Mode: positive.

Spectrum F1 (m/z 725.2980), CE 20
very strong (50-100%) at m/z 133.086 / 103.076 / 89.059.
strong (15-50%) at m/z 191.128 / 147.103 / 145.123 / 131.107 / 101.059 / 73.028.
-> Small ions: 89.059 C4H9O2+, 73.028 C3H5O2+. Often a marker: 89.059 (polyethylene glycol unit); isomers are possible. Ranked ion formulas (unconfirmed): C35H49O16+ (score 0.14, explains 100%); C30H49N2O18+ (score 0.09, explains 100%). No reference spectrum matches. The spectrum may be mixed. Elutes at 227 s.

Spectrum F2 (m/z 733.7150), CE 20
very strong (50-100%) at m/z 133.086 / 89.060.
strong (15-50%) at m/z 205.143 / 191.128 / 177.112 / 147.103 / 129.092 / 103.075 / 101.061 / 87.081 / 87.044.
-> Small ions: 89.060 C4H9O2+, 87.044 C4H7O2+. Often a marker: 89.060 (polyethylene glycol unit); isomers are possible. No formula scored well. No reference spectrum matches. The spectrum may be mixed. Elutes at 226 s.

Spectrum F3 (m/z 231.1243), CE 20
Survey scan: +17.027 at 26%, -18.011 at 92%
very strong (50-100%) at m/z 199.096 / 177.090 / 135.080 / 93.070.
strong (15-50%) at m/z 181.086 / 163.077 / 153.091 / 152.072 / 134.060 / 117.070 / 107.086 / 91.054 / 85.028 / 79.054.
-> Best ion formula, uncertain: C11H19O5+. Another ion of the same compound would help confirm this. (p = 0.81). Elutes at 232 s.

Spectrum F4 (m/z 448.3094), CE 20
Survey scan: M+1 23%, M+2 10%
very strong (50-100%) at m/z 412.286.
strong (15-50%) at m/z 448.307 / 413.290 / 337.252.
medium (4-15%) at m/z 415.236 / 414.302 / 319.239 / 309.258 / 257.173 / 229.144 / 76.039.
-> Losses from the precursor: 2 H2O to 412.286. [M+H-H2O]+ of C26H43NO6; a weak lead is glycocholic acid, CC(CCC(=O)NCC(=O)O)C1CCC2C3C(O)CC4CC(O)CCC4(C)C3CC(O)C12C or something close to it. Class: Steroids and steroid derivatives. (p = 0.64). Elutes at 226 s.
Structure candidates for C26H43NO6 [M+H-H2O]+, most likely first: CC(CCC(=O)NCC(=O)O)C1CCC2C3CC(O)C4CC(O)CCC4(C)C3CC(O)C12C 10%; glycocholic acid, CC(CCC(=O)NCC(=O)O)C1CCC2C3C(O)CC4CC(O)CCC4(C)C3CC(O)C12C 8%; not listed 82%

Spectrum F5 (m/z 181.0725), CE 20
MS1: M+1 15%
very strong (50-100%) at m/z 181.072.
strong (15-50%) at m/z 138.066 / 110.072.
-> Losses from the precursor: HNCO to 138.066. Likely formula C7H8N4O2 ([M+H]+, ion C7H9N4O2+). (p = 0.93). Elutes at 228 s.
Structure candidates for C7H8N4O2 [M+H]+, most likely first: Theobromine, Cn1cnc2c1c(=O)[nH]c(=O)n2C 18%; not listed 82%

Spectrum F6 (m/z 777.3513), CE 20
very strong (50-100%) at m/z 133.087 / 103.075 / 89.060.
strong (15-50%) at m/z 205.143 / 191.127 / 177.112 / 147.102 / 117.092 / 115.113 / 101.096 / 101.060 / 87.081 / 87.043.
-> Small ions: 89.060 C4H9O2+, 87.043 C4H7O2+. Often a marker: 89.060 (polyethylene glycol unit); isomers are possible. No formula scored well. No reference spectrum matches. The spectrum may be mixed. Elutes at 229 s.

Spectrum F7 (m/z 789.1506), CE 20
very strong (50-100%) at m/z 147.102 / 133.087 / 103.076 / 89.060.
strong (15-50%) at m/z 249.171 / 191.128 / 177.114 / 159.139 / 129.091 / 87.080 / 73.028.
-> Small ions: 89.060 C4H9O2+, 73.028 C3H5O2+. Often a marker: 89.060 (polyethylene glycol unit); isomers are possible. No formula scored well. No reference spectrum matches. The spectrum may be mixed. Elutes at 227 s.

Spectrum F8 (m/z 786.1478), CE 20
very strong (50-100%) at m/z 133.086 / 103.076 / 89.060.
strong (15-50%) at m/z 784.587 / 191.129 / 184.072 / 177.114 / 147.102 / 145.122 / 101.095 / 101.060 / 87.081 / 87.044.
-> Small ions: 89.060 C4H9O2+, 87.044 C4H7O2+. Often a marker: 89.060 (polyethylene glycol unit); isomers are possible. No formula scored well. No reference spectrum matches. The spectrum may be mixed. Elutes at 227 s.

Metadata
Organism or sample type: Homo sapiens
Instrument: Bruker Impact II QqTOF
This injection: method: HILIC; SeQuant ZIC-pHILIC Column; Bruker Impact II QqTOF; clinical group: compensated NAFLD-related cirrhosis; material: serum; chromatography: HILIC; SeQuant ZIC-pHILIC Column
Dataset: Cirrhosis-related metabolomics study
Repository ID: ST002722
